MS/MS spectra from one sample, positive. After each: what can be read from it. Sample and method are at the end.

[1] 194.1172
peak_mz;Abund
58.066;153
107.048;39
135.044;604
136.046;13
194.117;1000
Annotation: Tentatively (4-carboxyphenyl)methyl-trimethylazanium, C[N+](C)(C)Cc1ccc(C(=O)O)cc1 or a related isomer (C11H16NO2, [M]+). tR 0.1 min.
Peak assignments: 58.066 = C3H8N+; 107.048 = C7H7O+ (loss of C4H9NO); 135.044 = C8H7O2+ (loss of C3H9N); 194.117 = C11H16NO2+ (precursor)
Chance of each structure for C11H16NO2 [M]+: (4-carboxyphenyl)methyl-trimethylazanium, C[N+](C)(C)Cc1ccc(C(=O)O)cc1, p=35%; (3-carboxyphenyl)methyl-trimethylazanium, C[N+](C)(C)Cc1cccc(C(=O)O)c1, p=6%; not listed, p=59%

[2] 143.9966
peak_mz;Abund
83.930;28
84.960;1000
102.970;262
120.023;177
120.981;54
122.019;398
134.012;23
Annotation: Likely inorganic or metal-containing ion. A better scan would help confirm this. tR 0.1 min.

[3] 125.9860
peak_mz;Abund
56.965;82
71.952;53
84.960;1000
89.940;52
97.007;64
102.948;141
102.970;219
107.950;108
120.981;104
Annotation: Likely inorganic or metal-containing ion. tR 0.1 min.

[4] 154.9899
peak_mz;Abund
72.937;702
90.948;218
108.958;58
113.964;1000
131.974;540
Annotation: Likely inorganic or metal-containing ion. tR 0.1 min.

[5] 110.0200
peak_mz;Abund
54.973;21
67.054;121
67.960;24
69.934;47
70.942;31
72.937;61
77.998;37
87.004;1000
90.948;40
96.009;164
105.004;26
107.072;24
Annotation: Probably not a sample metabolite as such: magnesium adduct ion, MgC2H4N3O+. A better scan would help confirm this. tR 0.2 min.

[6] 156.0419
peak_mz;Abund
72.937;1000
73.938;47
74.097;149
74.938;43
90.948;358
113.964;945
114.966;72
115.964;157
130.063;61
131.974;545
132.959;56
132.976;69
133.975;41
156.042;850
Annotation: Likely inorganic or metal-containing ion. A better scan would help confirm this. tR 0.2 min.

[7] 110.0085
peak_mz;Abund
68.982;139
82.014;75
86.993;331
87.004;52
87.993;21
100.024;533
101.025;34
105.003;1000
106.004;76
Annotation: Probably not a sample metabolite as such: magnesium adduct ion, MgC3H4NO2+. tR 0.2 min.

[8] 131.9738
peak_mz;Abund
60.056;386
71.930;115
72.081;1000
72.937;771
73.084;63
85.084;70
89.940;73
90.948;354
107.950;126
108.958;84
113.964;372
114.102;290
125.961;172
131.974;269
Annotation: Probably not a sample metabolite as such: iron adduct ion, FeC2H6NO2+. tR 0.2 min.

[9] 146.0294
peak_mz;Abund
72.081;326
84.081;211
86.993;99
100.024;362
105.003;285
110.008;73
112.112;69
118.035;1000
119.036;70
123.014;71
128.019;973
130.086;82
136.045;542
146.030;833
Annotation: Probably not a sample metabolite as such: magnesium adduct ion, MgC3H8NO4+. tR 0.2 min.

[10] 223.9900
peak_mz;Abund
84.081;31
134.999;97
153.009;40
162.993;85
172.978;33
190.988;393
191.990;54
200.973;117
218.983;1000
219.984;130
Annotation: Likely metal adduct ion. tR 0.2 min.

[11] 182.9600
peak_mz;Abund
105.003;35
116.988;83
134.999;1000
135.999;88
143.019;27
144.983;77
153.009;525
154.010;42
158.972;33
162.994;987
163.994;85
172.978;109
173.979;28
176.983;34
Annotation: Probably not a sample metabolite as such: calcium adduct ion, CaC6H2NO2Na+. tR 0.2 min.

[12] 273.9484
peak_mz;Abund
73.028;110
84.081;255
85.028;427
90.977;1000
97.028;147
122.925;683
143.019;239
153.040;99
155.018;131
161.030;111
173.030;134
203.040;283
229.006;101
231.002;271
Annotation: Likely inorganic or metal-containing ion. A better scan would help confirm this. tR 0.2 min.

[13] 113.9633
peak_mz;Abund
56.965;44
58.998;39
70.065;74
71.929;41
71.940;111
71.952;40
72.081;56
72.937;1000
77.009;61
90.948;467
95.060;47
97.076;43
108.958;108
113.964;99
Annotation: Likely inorganic or metal-containing ion. tR 0.2 min.

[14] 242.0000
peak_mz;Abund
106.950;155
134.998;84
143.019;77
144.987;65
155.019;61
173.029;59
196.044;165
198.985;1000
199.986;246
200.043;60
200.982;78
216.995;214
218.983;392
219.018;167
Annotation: Likely metal adduct ion. tR 0.2 min.

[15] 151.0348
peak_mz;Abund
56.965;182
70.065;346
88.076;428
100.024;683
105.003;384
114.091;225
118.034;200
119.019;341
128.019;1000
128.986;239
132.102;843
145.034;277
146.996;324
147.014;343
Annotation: Probably not a sample metabolite as such: magnesium adduct ion, MgC5H7N2O2+. A better scan would help confirm this. tR 0.2 min.

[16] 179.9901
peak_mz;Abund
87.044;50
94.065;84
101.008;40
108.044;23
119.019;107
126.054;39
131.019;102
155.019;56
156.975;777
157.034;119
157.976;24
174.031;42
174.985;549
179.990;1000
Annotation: Likely inorganic or metal-containing ion. tR 0.2 min.

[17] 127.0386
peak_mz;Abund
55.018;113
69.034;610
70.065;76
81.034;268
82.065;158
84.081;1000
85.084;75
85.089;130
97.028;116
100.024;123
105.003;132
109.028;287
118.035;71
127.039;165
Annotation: Losses from the precursor: H2O to 109.028, CH2O to 97.028, CH2O2 to 81.034. Fragments with one fitting formula: 109.028 C6H5O2+, 97.028 C5H5O2+, 81.034 C5H5O+, 69.034 C4H5O+, 55.018 C3H3O+. tR 0.3 min.

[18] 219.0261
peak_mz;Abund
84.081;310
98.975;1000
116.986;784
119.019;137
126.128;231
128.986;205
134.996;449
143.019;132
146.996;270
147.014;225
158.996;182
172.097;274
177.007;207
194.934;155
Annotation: Not annotated. tR 0.3 min.

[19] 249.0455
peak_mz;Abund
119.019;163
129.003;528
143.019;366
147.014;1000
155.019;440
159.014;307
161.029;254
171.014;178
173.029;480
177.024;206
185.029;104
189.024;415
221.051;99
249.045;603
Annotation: Losses from the precursor: C2H4O2 to 189.024, CH2O2 + H2O to 185.029. tR 0.3 min.

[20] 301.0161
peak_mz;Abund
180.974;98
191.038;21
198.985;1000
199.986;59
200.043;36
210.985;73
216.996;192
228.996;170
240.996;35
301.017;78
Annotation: Ranked ion formulas (unconfirmed): C9H10NaO10+, score 0.68. If right, neutral C9H10O10, [M+Na]+. Assuming C9H10NaO10+: assigned ions: 228.996 C6H6NaO8+, 216.996 C5H6NaO8+, 210.985 C6H4NaO7+, 198.985 C5H4NaO7+. tR 0.3 min.

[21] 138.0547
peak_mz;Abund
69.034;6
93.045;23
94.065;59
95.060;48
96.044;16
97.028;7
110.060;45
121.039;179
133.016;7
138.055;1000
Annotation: Best ion formula, uncertain: C7H8NO2+. tR 0.3 min.

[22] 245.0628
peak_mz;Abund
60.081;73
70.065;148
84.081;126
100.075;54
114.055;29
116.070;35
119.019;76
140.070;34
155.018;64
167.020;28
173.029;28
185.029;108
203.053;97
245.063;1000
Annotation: Losses from the precursor: C2H2O to 203.053. Fragments with one fitting formula: 140.070 C7H10NO2+, 70.065 C4H8N+. tR 0.3 min.

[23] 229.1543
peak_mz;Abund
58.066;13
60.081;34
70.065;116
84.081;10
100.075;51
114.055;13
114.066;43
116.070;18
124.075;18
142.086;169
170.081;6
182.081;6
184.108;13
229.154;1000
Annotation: Tentatively Tmap, CC(C(=O)N1CCCC1C(=O)[O-])[N+](C)(C)C (C11H21N2O3, [M]+). Likely class: Carboxylic acids and derivatives. tR 0.3 min.
Peak assignments: 58.066 = C3H8N+; 60.081 = C3H10N+; 70.065 = C4H8N+; 84.081 = C5H10N+; 100.075 = C5H10NO+; 114.055 = C5H8NO2+; 116.070 = C5H10NO2+; 124.075 = C7H10NO+; 142.086 = C7H12NO2+ (loss of C4H9NO); 229.154 = C11H21N2O3+ (precursor)
Chance of each structure for C11H20N2O3 [M]+: Tmap, CC(C(=O)N1CCCC1C(=O)[O-])[N+](C)(C)C, p=69%; not listed, p=31%

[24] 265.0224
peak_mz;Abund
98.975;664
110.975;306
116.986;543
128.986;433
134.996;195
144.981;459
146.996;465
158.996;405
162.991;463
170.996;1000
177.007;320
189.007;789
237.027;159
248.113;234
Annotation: Probably not a sample metabolite as such: calcium adduct ion, CaC7H13O8+. tR 0.3 min.

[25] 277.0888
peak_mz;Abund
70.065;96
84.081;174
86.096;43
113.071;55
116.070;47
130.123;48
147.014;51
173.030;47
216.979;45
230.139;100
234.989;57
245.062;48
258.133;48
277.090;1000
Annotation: Losses from the precursor: CH4O to 245.062. Fragments with one fitting formula: 116.070 C5H10NO2+, 113.071 C5H9N2O+, 86.096 C5H12N+, 70.065 C4H8N+. tR 0.3 min.

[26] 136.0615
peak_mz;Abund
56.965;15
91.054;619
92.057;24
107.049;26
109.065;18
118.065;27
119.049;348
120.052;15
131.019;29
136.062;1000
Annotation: Composition C5H6N5+; not identified further. tR 0.3 min.

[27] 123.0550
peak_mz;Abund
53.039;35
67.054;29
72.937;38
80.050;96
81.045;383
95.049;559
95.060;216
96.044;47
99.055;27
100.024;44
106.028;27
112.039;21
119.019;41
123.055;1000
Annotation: Composition C6H7N2O+; not identified further. tR 0.3 min.
Peak assignments: 53.039 = C4H5+ (loss of C2H2N2O); 67.054 = C5H7+ (loss of CN2O); 80.050 = C5H6N+ (loss of HNCO); 81.045 = C4H5N2+ (loss of C2H2O); 95.060 = C5H7N2+ (loss of CO); 96.044 = C5H6NO+ (loss of HCN); 106.028 = C6H4NO+ (loss of NH3); 123.055 = C6H7N2O+ (precursor)

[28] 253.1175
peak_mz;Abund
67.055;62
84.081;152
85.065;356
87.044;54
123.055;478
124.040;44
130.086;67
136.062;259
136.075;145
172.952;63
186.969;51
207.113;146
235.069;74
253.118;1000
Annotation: Best ion formula, uncertain: C12H17N2O4+. tR 0.4 min.
Peak assignments: 67.055 = C5H7+; 84.081 = C5H10N+; 85.065 = C5H9O+; 87.044 = C4H7O2+; 123.055 = C6H7N2O+; 124.040 = C6H6NO2+; 130.086 = C6H12NO2+; 136.075 = C8H10NO+; 207.113 = C11H15N2O2+ (loss of CH2O2); 253.118 = C12H17N2O4+ (precursor)

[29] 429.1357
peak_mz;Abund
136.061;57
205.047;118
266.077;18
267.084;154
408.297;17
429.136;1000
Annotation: Ion C17H26NaO11+, likely [M+Na]+ of C17H26O11; structure open. tR 0.4 min.
Peak assignments: 205.047 = C9H10NaO4+; 267.084 = C11H16NaO6+; 429.136 = C17H26NaO11+ (precursor)

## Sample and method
Sample origin: Homo sapiens
Instrument: Q Exactive
Method: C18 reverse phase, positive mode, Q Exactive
Time: visit 1
Treatment: baseline (normal sleep)
Extract: ethanol-water (9:1)
Material: stool
Data set: ONR Primary - Stool
Accession: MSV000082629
